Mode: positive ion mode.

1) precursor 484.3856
1. m_z=484.3857 h=100 label=C24H54NO8+ (precursor)
2. m_z=467.3598 h=82 label=C24H51O8+ (NH3 lost)
3. m_z=177.1129 h=32 label=C8H17O4+
4. m_z=133.0865 h=31 label=C6H13O3+
5. m_z=327.2003 h=22 label=C14H31O8+ (C10H23N lost)
6. m_z=468.3635 h=21
7. m_z=89.0600 h=15 label=C4H9O2+
8. m_z=313.2741 h=15
9. m_z=229.2157 h=12 label=C14H29O2+
10. m_z=469.3572 h=12
11. m_z=283.1765 h=10 label=C12H27O7+
12. m_z=134.0899 h=9
13. m_z=121.1007 h=8 label=C9H13+
14. m_z=274.2446 h=8
15. m_z=266.2131 h=8 label=C16H28NO2+
16. m_z=141.1617 h=8
17. m_z=142.1658 h=8
18. m_z=273.2440 h=7
19. m_z=419.1841 h=7
20. m_z=178.1206 h=7
21. m_z=181.0699 h=6 label=C6H13O6+
22. m_z=93.0723 h=6
-> Tentatively CCCCCCCCCCOCCOCCOCCOCCOCCOCCOCCO or a related isomer (C24H50O8, [M+NH4]+). Class: Organooxygen compounds. tR 6.4 min.
Ranked candidates for C24H50O8 [M+NH4]+: CCCCCCCCCCOCCOCCOCCOCCOCCOCCOCCO (52%); CC(C)CCCCCCCOCCOCCOCCOCCOCCOCCOCCO (6%); not listed (42%)

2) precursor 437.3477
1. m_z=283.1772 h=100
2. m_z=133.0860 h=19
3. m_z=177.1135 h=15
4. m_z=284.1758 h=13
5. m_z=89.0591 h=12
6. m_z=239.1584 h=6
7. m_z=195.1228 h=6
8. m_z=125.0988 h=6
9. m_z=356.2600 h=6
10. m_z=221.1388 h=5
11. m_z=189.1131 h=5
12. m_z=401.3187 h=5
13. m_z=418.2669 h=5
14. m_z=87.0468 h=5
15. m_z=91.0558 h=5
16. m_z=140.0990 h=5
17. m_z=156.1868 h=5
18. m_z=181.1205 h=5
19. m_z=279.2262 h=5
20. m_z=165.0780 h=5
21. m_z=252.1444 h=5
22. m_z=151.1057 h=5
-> Ion formula probably C23H49O7+. A better scan would help confirm this. tR 6.5 min.

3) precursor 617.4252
1. m_z=617.4243 h=100 label=C33H61O10+ (precursor)
2. m_z=319.2239 h=80
3. m_z=133.0856 h=72 label=C6H13O3+
4. m_z=291.2313 h=36 label=C19H31O2+
5. m_z=247.2057 h=35 label=C17H27O+
6. m_z=89.0589 h=32 label=C4H9O2+
7. m_z=177.1115 h=22 label=C8H17O4+
8. m_z=165.0902 h=20 label=C10H13O2+
9. m_z=335.2591 h=19 label=C21H35O3+
10. m_z=221.1344 h=17
11. m_z=265.1660 h=16 label=C12H25O6+
12. m_z=320.2265 h=16
13. m_z=147.0792 h=13
14. m_z=149.0950 h=13
15. m_z=248.2099 h=11
16. m_z=353.2094 h=11
17. m_z=615.4387 h=10
18. m_z=209.1142 h=10
19. m_z=492.2974 h=9
20. m_z=211.1374 h=8
21. m_z=292.2372 h=8
22. m_z=491.2820 h=8 label=C24H43O10+ (C9H18 lost)
-> Ion formula probably C33H61O10+. This ion alone may not settle the call. tR 6.7 min.

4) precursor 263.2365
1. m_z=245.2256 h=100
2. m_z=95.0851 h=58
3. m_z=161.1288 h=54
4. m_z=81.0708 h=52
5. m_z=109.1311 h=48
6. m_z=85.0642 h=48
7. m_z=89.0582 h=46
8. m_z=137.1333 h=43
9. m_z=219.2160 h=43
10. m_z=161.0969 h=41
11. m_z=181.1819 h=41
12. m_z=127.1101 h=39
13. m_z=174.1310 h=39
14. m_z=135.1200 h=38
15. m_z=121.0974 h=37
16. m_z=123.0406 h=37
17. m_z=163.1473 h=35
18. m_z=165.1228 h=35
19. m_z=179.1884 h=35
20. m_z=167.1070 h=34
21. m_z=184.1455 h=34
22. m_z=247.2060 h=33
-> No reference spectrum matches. No confident formula. Precursor loses H2O to 245.2256. Fragments with one fitting formula: 137.1333 C10H17+, 95.0851 C7H11+, 81.0708 C6H9+. tR 6.4 min.

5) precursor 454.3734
1. m_z=283.1748 h=100 label=C12H27O7+ (C11H25N lost)
2. m_z=454.3744 h=43 label=C23H52NO7+ (precursor)
3. m_z=437.3469 h=42 label=C23H49O7+ (NH3 lost)
4. m_z=133.0853 h=36 label=C6H13O3+
5. m_z=177.1126 h=20 label=C8H17O4+
6. m_z=89.0611 h=16
7. m_z=416.3547 h=13
8. m_z=438.3489 h=12
9. m_z=284.1807 h=9
10. m_z=239.1533 h=9
11. m_z=109.1013 h=8 label=C8H13+
12. m_z=156.0277 h=8
13. m_z=293.2064 h=7
14. m_z=203.1797 h=7 label=C15H23+
15. m_z=452.3346 h=6
16. m_z=299.1686 h=6
17. m_z=159.1129 h=6
18. m_z=419.2632 h=6
19. m_z=90.0653 h=6
20. m_z=97.1001 h=6 label=C7H13+
21. m_z=114.0960 h=6
22. m_z=163.1466 h=6
-> Ion formula probably C23H52NO7+. tR 6.5 min.

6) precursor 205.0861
1. m_z=149.0240 h=100 label=C8H5O3+ (C4H8 lost)
2. m_z=150.0251 h=10
3. m_z=95.0889 h=6
4. m_z=121.0322 h=6
5. m_z=93.0335 h=6 label=C6H5O+ (C6H8O2 lost)
6. m_z=167.0298 h=6
7. m_z=151.0224 h=6
8. m_z=122.0335 h=5
9. m_z=85.0642 h=5 label=C5H9O+ (C7H4O2 lost)
10. m_z=113.0958 h=5
11. m_z=146.1083 h=5
12. m_z=159.1121 h=5
13. m_z=97.0981 h=4
14. m_z=187.1005 h=4
15. m_z=121.0997 h=4
16. m_z=144.1038 h=4
17. m_z=149.0968 h=4 label=C10H13O+ (C2O2 lost)
-> C12H13O3+; most likely C12H12O3 as [M+H]+. No structure assigned. Class: Benzene and substituted derivatives. tR 6.6 min.

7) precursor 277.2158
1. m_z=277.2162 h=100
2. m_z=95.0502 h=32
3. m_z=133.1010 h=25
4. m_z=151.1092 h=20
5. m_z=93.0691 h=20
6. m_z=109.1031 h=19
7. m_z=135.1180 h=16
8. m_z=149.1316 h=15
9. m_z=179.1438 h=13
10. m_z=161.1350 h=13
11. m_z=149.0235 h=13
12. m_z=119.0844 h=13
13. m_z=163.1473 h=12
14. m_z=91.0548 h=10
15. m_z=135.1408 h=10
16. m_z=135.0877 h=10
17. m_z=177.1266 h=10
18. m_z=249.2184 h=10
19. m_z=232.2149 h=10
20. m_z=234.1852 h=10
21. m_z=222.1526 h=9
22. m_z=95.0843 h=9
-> Composition C18H29O2+; not identified further. tR 6.5 min.

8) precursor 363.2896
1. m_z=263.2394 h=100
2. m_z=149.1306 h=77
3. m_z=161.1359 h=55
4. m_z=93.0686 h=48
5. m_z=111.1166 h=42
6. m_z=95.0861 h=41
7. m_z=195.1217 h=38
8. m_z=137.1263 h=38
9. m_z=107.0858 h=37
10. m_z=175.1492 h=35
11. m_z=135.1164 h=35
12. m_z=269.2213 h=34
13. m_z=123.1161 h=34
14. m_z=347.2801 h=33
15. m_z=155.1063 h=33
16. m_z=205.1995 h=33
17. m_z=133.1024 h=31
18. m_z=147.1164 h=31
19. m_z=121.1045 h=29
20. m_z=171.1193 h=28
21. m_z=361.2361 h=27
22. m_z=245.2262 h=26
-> Composition C23H39O3+; not identified further. tR 6.6 min.

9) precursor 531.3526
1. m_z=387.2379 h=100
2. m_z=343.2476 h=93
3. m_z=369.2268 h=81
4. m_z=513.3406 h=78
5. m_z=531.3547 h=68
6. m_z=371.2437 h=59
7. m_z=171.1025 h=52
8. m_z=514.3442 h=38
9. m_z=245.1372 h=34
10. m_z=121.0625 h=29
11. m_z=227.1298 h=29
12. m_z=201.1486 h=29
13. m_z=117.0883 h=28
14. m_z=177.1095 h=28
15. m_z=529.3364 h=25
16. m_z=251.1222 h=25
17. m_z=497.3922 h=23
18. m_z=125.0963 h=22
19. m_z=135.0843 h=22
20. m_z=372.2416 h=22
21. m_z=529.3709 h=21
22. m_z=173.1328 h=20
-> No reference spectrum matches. No confident formula. Precursor loses H2O to 513.3406. Fragments with one fitting formula: 173.1328 C13H17+, 171.1025 C9H15O3+. tR 6.6 min.

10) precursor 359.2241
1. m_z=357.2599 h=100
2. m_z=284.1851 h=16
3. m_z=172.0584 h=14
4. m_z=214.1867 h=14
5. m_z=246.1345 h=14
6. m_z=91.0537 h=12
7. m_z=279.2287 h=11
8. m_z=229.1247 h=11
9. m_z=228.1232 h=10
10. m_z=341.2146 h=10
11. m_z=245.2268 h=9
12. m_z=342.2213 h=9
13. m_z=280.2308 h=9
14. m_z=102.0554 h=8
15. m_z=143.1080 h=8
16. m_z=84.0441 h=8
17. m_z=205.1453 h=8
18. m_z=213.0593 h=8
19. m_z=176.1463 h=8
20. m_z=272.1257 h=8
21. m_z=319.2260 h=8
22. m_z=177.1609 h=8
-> Ion formula probably C22H31O4+. A better scan would help confirm this. Much of the strong signal is not assigned to this ion. tR 6.6 min.

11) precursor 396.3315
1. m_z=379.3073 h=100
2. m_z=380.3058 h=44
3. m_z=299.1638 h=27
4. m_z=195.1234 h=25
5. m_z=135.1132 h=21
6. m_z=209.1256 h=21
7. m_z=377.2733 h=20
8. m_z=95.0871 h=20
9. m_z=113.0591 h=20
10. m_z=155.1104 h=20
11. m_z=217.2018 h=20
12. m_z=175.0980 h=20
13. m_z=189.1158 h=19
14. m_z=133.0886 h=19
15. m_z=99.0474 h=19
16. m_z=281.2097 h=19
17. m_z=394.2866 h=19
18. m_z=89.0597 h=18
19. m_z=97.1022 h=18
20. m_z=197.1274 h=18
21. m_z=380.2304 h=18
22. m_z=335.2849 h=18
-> Composition C20H46NO6+; not identified further. A better scan would help confirm this. Much of the strong signal is not assigned to this ion. tR 6.4 min.

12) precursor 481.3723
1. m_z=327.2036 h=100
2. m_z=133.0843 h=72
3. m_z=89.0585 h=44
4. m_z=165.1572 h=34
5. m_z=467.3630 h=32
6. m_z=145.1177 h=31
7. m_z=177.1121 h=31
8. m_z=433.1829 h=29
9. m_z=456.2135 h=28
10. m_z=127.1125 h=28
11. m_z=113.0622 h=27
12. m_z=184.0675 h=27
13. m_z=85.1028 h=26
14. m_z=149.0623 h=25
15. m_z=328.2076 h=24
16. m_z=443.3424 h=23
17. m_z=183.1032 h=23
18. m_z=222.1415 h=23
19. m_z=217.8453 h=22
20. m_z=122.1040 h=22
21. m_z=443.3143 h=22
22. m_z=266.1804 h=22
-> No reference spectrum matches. No confident formula. Fragments with one fitting formula: 127.1125 C8H15O+. tR 6.5 min.

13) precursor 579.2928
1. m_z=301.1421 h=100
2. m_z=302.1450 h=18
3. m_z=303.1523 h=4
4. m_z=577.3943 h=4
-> Ion formula probably C32H44NaO8+. A better scan would help confirm this. tR 6.6 min.

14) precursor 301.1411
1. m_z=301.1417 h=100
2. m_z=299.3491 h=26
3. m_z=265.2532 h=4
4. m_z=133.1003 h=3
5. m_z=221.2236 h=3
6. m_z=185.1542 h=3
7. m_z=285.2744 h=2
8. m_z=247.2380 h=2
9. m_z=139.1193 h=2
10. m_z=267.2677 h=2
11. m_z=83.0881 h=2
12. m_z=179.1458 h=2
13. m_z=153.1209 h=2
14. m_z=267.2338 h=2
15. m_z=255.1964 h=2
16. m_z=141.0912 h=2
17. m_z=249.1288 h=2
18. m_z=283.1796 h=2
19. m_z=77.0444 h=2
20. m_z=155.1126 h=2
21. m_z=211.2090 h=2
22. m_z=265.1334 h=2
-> Ion formula probably C16H22NaO4+. This ion alone may not settle the call. tR 6.6 min.

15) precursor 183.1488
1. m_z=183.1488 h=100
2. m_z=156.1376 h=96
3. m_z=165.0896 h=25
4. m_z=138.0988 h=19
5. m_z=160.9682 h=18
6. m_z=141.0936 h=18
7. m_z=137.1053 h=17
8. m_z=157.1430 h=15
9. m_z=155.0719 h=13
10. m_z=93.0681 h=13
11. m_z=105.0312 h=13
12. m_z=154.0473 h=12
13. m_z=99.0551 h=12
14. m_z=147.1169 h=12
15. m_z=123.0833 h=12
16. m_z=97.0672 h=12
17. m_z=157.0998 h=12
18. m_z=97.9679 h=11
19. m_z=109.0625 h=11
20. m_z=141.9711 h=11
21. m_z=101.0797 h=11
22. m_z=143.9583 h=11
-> Ion formula probably C10H19N2O+. The call may need more than this one scan. tR 6.6 min.

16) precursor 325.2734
1. m_z=263.2365 h=100 label=C18H31O+ (C2H6O2 lost)
2. m_z=245.2264 h=51 label=C18H29+ (C2H8O3 lost)
3. m_z=109.1005 h=23 label=C8H13+
4. m_z=95.0844 h=21
5. m_z=119.0854 h=20 label=C9H11+
6. m_z=97.1018 h=17 label=C7H13+
7. m_z=149.1319 h=17 label=C11H17+ (C9H20O3 lost)
8. m_z=264.2430 h=17
9. m_z=91.0527 h=17
10. m_z=179.1824 h=16
11. m_z=151.1098 h=15
12. m_z=161.1324 h=15 label=C12H17+ (C8H20O3 lost)
13. m_z=207.1731 h=15 label=C14H23O+ (C6H14O2 lost)
14. m_z=121.0993 h=15
15. m_z=155.1475 h=14
16. m_z=175.1484 h=14 label=C13H19+ (C7H18O3 lost)
17. m_z=246.2289 h=14
18. m_z=137.1359 h=14
19. m_z=165.1617 h=14
20. m_z=309.2409 h=13 label=C19H33O3+ (CH4 lost)
21. m_z=189.1622 h=13
22. m_z=93.0689 h=13 label=C7H9+
-> Likely the lipid FA 18:2 ester of ethylene glycol (C20H36O3, [M+H]+). tR 6.6 min.

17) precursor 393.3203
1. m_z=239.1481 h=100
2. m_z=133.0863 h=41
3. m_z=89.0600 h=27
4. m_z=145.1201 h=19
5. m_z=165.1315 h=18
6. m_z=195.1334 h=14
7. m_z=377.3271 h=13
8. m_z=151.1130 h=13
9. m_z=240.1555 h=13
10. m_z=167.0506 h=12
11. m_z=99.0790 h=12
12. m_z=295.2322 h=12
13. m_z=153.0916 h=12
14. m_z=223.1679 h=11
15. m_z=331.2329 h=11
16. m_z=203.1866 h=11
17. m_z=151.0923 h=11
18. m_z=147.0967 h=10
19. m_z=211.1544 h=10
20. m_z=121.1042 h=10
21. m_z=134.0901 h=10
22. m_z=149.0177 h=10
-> Composition C21H45O6+; not identified further. A better scan would help confirm this. tR 6.6 min.

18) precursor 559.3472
1. m_z=371.2429 h=100 label=C20H35O6+ (C9H16O4 lost)
2. m_z=415.2312 h=69 label=C21H35O8+ (C8H16O2 lost)
3. m_z=227.1290 h=68 label=C12H19O4+
4. m_z=541.3368 h=63 label=C29H49O9+ (H2O lost)
5. m_z=397.2201 h=57 label=C21H33O7+ (C8H18O3 lost)
6. m_z=171.1023 h=45 label=C9H15O3+
7. m_z=372.2499 h=31
8. m_z=542.3423 h=22
9. m_z=416.2377 h=21
10. m_z=125.0971 h=20 label=C8H13O+
11. m_z=398.2254 h=17
12. m_z=189.1110 h=16 label=C9H17O4+
13. m_z=228.1276 h=15
14. m_z=97.1011 h=13 label=C7H13+
15. m_z=153.0988 h=12
16. m_z=557.3746 h=11
17. m_z=191.1125 h=11
18. m_z=183.0975 h=11
19. m_z=119.0823 h=10
20. m_z=301.1295 h=10 label=C14H21O7+
21. m_z=127.1106 h=9
22. m_z=281.1375 h=9 label=C15H21O5+
-> Ion formula probably C29H51O10+. tR 6.6 min.

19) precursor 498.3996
1. m_z=327.2024 h=100 label=C14H31O8+ (C11H25N lost)
2. m_z=498.3992 h=77 label=C25H56NO8+ (precursor)
3. m_z=481.3750 h=28 label=C25H53O8+ (NH3 lost)
4. m_z=133.0841 h=27
5. m_z=177.1124 h=22 label=C8H17O4+
6. m_z=89.0604 h=21 label=C4H9O2+
7. m_z=433.1910 h=19
8. m_z=328.1998 h=16
9. m_z=283.1751 h=13 label=C12H27O7+
10. m_z=233.1886 h=12 label=C16H25O+
11. m_z=125.0943 h=12
12. m_z=227.1808 h=11 label=C17H23+
13. m_z=417.3485 h=10
14. m_z=435.3229 h=10
15. m_z=89.0747 h=10
16. m_z=482.3818 h=9
17. m_z=483.3466 h=9
18. m_z=168.1419 h=9
19. m_z=145.0459 h=9
20. m_z=190.0930 h=9
21. m_z=161.1375 h=9
22. m_z=237.1488 h=9 label=C14H21O3+
-> Ion formula probably C25H56NO8+. A better scan would help confirm this. tR 6.5 min.

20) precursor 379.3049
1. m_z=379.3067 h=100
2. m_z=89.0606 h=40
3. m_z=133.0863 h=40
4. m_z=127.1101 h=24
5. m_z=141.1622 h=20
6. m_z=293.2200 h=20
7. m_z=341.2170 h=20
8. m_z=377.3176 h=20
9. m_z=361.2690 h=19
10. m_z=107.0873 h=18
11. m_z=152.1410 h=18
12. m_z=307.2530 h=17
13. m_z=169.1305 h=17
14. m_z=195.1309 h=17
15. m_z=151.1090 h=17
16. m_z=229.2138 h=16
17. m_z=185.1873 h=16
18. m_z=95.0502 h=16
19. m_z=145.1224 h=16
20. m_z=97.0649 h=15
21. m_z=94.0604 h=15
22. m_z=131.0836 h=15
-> Ion formula probably C20H43O6+. A better scan would help confirm this. Much of the strong signal is not assigned to this ion. tR 6.4 min.

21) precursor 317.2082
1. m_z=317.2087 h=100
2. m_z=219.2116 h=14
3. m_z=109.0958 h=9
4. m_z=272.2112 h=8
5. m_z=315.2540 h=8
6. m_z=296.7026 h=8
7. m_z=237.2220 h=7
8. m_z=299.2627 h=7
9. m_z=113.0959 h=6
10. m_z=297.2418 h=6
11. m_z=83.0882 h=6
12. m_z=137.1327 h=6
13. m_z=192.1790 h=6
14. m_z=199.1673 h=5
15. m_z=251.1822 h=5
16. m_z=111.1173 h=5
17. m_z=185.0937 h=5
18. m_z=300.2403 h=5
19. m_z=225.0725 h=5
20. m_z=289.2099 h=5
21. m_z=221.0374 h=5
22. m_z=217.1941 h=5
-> Ion formula probably C18H30NaO3+. This ion alone may not settle the call. tR 6.4 min.

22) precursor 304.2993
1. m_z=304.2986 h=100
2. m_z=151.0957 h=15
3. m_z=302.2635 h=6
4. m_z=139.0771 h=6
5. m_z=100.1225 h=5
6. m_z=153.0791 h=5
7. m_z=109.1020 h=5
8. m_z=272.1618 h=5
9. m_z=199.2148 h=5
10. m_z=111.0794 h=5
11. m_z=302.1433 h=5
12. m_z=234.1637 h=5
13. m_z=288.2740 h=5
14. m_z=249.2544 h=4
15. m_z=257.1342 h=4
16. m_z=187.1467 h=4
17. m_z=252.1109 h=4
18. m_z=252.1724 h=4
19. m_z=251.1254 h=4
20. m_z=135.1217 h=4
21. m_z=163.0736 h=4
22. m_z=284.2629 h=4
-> Ion formula probably C21H38N+. A better scan would help confirm this. tR 6.7 min.

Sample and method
Listed for the study as a whole: Homo sapiens, environmental samples
MS platform: maXis
Study design: Untargeted MS/MS of swabs from human skin (hand) and from surfaces in their homes (walls and floors of living room, bedroom, kitchen, bathroom) in Amazon cities. The design allows comparing body skin with house surfaces and surfaces between rooms and cities.
Preparation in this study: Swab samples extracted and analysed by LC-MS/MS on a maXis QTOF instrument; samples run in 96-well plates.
Sample metadata: material: house wall surface
Project: Amazon skin and environmental samples
Tags: Amazon, skin, environment
